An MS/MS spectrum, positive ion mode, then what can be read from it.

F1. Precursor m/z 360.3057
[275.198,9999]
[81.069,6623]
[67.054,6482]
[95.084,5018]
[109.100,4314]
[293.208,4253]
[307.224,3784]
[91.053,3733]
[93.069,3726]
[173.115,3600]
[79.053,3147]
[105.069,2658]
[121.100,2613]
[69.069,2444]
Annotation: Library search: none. Formula: undetermined. Small ions: 69.069 C5H9+. Retention 6.9 min.

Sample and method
Species: Mus musculus
Instrument: Q Exactive
Study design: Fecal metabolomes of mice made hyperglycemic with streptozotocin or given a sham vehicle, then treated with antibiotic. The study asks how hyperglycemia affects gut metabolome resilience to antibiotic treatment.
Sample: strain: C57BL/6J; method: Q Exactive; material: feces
Study: Hyperglycemic Gut Antibiotic Resilience
Accession: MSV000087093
